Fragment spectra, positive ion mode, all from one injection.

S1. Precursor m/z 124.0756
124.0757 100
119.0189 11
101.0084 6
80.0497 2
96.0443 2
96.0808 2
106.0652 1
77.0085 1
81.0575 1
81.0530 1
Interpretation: C7H10NO+; most likely C7H9NO as [M+H]+. No structure assigned. RT 0.4 min.

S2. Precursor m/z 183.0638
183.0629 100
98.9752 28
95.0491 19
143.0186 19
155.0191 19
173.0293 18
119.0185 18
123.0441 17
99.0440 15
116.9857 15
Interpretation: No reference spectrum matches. Formula: undetermined. Fragments with one fitting formula: 123.0441 C7H7O2+, 99.0440 C5H7O2+, 95.0491 C6H7O+. RT 0.4 min.

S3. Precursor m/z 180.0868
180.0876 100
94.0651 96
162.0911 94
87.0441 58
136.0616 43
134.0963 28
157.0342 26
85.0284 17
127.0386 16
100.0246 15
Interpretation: Composition C6H14NO5+; not identified further. This scan alone may not settle the call. RT 0.4 min.

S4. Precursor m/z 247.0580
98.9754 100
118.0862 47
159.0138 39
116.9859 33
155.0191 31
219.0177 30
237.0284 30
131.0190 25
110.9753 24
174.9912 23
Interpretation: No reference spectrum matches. Formula: undetermined. Fragments with one fitting formula: 118.0862 C5H12NO2+. RT 0.4 min.

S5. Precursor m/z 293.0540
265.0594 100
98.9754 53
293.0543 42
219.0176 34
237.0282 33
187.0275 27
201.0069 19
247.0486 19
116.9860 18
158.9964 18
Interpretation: Probably not a sample metabolite as such: calcium adduct ion, CaC9H17O8+. Confidence 0.96. RT 0.4 min.

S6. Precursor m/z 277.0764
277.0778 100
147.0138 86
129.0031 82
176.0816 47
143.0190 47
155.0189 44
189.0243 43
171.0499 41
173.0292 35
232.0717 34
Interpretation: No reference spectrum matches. Formula: undetermined. RT 0.4 min.

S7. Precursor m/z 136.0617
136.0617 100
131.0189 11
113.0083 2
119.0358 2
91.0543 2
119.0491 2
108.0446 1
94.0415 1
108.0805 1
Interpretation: Composition C5H6N5+; not identified further. RT 0.4 min.

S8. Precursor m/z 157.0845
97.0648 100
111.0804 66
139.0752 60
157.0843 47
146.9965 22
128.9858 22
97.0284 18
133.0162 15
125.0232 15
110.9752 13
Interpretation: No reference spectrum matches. Formula: undetermined. Fragments with one fitting formula: 111.0804 C7H11O+, 97.0648 C6H9O+, 97.0284 C5H5O2+. RT 0.4 min.

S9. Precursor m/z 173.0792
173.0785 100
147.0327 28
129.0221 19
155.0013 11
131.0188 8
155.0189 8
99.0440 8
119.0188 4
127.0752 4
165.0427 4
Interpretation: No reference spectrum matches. Formula: undetermined. Fragments with one fitting formula: 127.0752 C7H11O2+, 99.0440 C5H7O2+. RT 0.4 min.

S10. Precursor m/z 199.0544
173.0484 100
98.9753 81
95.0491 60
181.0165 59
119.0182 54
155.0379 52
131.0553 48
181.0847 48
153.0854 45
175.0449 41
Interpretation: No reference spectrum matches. Formula: undetermined. Fragments with one fitting formula: 95.0491 C6H7O+. RT 0.4 min.

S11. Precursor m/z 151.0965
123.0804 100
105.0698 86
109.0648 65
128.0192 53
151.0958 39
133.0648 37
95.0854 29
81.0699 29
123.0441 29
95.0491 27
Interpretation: Tentative composition C6H15O4+. Some main peaks are unassigned, so the spectrum may be mixed. RT 0.5 min.

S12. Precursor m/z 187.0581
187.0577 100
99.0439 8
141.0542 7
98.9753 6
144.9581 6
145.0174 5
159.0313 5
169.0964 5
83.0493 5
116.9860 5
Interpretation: Composition C6H12NaO5+; not identified further. Another ion of the same compound would help confirm this. RT 0.5 min.

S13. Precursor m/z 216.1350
198.1236 100 C9H16N3O2+ (H2O lost)
152.0817 35 C7H10N3O+ (C2H8O2 lost)
216.1355 26 C9H18N3O3+ (precursor)
170.0926 22 C7H12N3O2+ (C2H6O lost)
100.0506 6 C3H6N3O+
Interpretation: C9H18N3O3+; most likely C9H17N3O3 as [M+H]+. No structure assigned. This scan alone may not settle the call. Confidence 0.70. RT 0.5 min.

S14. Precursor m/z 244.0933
244.0930 100 C9H14N3O5+ (precursor)
113.0345 81 C4H5N2O2+
200.0664 41 C7H10N3O4+ (C2H4O lost)
182.0560 40 C7H8N3O3+ (C2H6O2 lost)
198.0872 14 C8H12N3O3+ (CH2O2 lost)
156.0403 8 C5H6N3O3+ (C4H8O2 lost)
152.0818 5 C7H10N3O+ (C2H4O4 lost)
208.0967 3
226.0833 3
144.1013 3
Interpretation: Tentative composition C9H14N3O5+. This scan alone may not settle the call. Confidence 0.74. RT 0.5 min.

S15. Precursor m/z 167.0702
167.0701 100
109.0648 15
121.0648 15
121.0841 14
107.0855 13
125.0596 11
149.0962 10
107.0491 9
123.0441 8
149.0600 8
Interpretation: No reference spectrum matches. Formula: undetermined. Losses from the precursor: H2O to 149.0600, C2H2O to 125.0596, CH2O2 to 121.0648, C2H4O2 to 107.0491. Fragments with one fitting formula: 125.0596 C7H9O2+, 123.0441 C7H7O2+, 121.0648 C8H9O+, 109.0648 C7H9O+, 107.0855 C8H11+, 107.0491 C7H7O+. RT 0.5 min.

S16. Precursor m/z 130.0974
84.0445 100 C4H6NO+ (CH6N2 lost)
130.0974 53 C5H12N3O+ (precursor)
112.0867 42 C5H10N3+ (H2O lost)
84.0808 40
112.0756 15
97.0075 14
88.0758 14 C4H10NO+ (CH2N2 lost)
88.9524 5
102.0215 5
120.0235 4
Interpretation: C5H12N3O+; most likely C5H11N3O as [M+H]+. No structure assigned. Confidence 0.76. RT 0.5 min.

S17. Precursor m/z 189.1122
87.0441 100 C4H7O2+
115.0390 59 C5H7O3+ (C4H10O lost)
99.0441 47 C5H7O2+ (C4H10O2 lost)
128.0704 22
84.9598 11
171.0768 11
145.0494 7 C6H9O4+ (C3H8 lost)
170.9960 6
84.0445 6
143.0701 6 C7H11O3+ (C2H6O lost)
Interpretation: C9H17O4+; most likely C9H16O4 as [M+H]+. No structure assigned. Confidence 0.77. RT 0.5 min.
Chance of each structure for C9H16O4 [M+H]+: Diethyl glutarate, CCOC(=O)CCCC(=O)OCC (0.18); 5-butoxy-5-oxopentanoic acid, CCCCOC(=O)CCCC(=O)O (0.04); none of these (0.78)

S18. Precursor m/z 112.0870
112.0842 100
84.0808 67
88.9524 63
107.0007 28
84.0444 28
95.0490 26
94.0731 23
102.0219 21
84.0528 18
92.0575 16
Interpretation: C5H10N3+; most likely C5H9N3 as [M+H]+. No structure assigned. RT 0.5 min.

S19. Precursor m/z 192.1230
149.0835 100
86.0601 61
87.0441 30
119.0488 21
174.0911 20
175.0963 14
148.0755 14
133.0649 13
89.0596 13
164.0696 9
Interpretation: Composition C8H18NO4+; not identified further. RT 0.5 min.

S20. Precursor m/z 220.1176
90.0550 100 C3H8NO2+
220.1175 51 C9H18NO5+ (precursor)
174.0777 33
184.0967 31 C9H14NO3+ (2 H2O lost)
202.1067 29 C9H16NO4+ (H2O lost)
124.0756 21 C7H10NO+ (C2H8O4 lost)
116.0342 18 C4H6NO3+ from *C(=O)NCCC(=O)O
202.1229 17
85.0649 15 C5H9O+
130.1225 13 C7H16NO+ (C2H2O4 lost)
Interpretation: [M+H]+ of C9H17NO5, probably pantothenic acid, CC(C)(CO)C(O)C(=O)NCCC(=O)O. Class: Organooxygen compounds. Confidence 0.89. RT 0.6 min.
Chance of each structure for C9H17NO5 [M+H]+: pantothenic acid, CC(C)(CO)C(O)C(=O)NCCC(=O)O (0.89); none of these (0.11)

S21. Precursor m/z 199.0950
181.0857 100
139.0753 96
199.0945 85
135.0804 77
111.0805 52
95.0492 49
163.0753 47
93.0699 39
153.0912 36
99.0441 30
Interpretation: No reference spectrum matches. Formula: undetermined. Fragments with one fitting formula: 153.0912 C9H13O2+, 111.0805 C7H11O+, 99.0441 C5H7O2+, 95.0492 C6H7O+, 93.0699 C7H9+. RT 0.6 min.

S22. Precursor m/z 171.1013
101.0346 100
111.0440 34 C6H7O2+ (C3H8O lost)
139.0389 31
111.0804 28 C7H11O+ (C2H4O2 lost)
125.0959 25
153.0912 21 C9H13O2+ (H2O lost)
97.1012 19 C7H13+ (C2H2O3 lost)
125.0598 18 C7H9O2+ (C2H6O lost)
153.0658 17
171.1011 12 C9H15O3+ (precursor)
Interpretation: C9H15O3+; most likely C9H14O3 as [M+H]+. No structure assigned. Confidence 0.87. RT 0.6 min.
Chance of each structure for C9H14O3 [M+H]+: 4-hydroxybut-2-enyl 2-methylbut-2-enoate, CC=C(C)C(=O)OCC=CCO (0.16); 4-hydroxybut-2-enyl 3-methylbut-2-enoate, CC(C)=CC(=O)OCC=CCO (0.06); none of these (0.78)

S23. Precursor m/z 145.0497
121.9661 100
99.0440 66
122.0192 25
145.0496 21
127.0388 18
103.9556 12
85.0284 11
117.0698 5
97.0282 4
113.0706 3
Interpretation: Composition C6H9O4+; not identified further. Some main peaks are unassigned, so the spectrum may be mixed. RT 0.6 min.

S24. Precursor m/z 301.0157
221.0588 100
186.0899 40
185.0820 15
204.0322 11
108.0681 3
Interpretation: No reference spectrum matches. Candidate ion formulas, none certain: C10H10ClN4O3S+ (score 0.39, explains 96%). Losses from the precursor: SO3 to 221.0588. RT 0.7 min.

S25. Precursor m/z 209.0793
209.0789 100 C9H14NaO4+ (precursor)
177.0543 25
149.0963 21
149.0602 21 C9H9O2+ (H5NaO2 lost)
109.0649 21 C7H9O+
163.0756 17
121.0649 17 C8H9O+ (CH5NaO3 lost)
151.0751 17 C9H11O2+ (H3NaO2 lost)
191.0699 16
163.1113 15
Interpretation: C9H14NaO4+; most likely C9H14O4 as [M+Na]+. No structure assigned. Another ion of the same compound would help confirm this. Confidence 0.87. RT 0.8 min.

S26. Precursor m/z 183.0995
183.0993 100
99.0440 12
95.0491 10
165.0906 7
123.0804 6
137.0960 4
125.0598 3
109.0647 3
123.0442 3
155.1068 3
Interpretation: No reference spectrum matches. Formula: undetermined. Fragments with one fitting formula: 137.0960 C9H13O+, 125.0598 C7H9O2+, 123.0442 C7H7O2+, 109.0647 C7H9O+. RT 0.8 min.

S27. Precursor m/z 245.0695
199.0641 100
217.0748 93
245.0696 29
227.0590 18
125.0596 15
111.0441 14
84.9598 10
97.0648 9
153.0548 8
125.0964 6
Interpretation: Likely metal adduct ion. Confidence 0.85. RT 0.8 min.

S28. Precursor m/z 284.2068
239.1490 100 C10H23O6+ (C2H7N lost)
89.0597 84 C4H9O2+
133.0859 76 C6H13O3+
103.0390 12 C4H7O3+
177.1123 11
195.1233 8 C8H19O5+ (C4H11NO lost)
184.9451 4
151.0965 4 C6H15O4+
284.2099 4 C12H30NO6+ (precursor)
131.0482 4
Interpretation: Tentatively 3,6,9,12,15-Pentaoxaheptadecan-1-ol, CCOCCOCCOCCOCCOCCO (C12H26O6, [M+NH4]+). Class: Organooxygen compounds. Confidence 0.54. RT 0.9 min.
Chance of each structure for C12H26O6 [M+NH4]+: 3,6,9,12,15-Pentaoxaheptadecan-1-ol, CCOCCOCCOCCOCCOCCO (0.54); none of these (0.46)

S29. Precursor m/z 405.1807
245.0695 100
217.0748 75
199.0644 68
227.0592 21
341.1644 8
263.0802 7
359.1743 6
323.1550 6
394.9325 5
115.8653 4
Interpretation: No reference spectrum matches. Candidate ion formulas, none certain: C15H35O8P2+ (score 0.19, explains 86%); C16H29N4O6S+ (score 0.11, explains 86%). RT 0.9 min.

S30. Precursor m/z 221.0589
221.0589 100 C10H10ClN4+ (precursor)
186.0898 58 C10H10N4+•
185.0819 19 C10H9N4+ (HCl lost)
108.0681 5
175.0751 4
179.0697 3
119.0855 2
105.0698 2 C8H9+
163.0751 2
203.1061 2
Interpretation: C10H10ClN4+; most likely C10H9ClN4 as [M+H]+. No structure assigned. This scan alone may not settle the call. Confidence 0.78. RT 1.0 min.

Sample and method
Study organism: Homo sapiens
Mass spectrometer: Q Exactive
Extract: ethanol
Material: surface swab
Setting: house
Data set: Homechem LCMS data
Tags: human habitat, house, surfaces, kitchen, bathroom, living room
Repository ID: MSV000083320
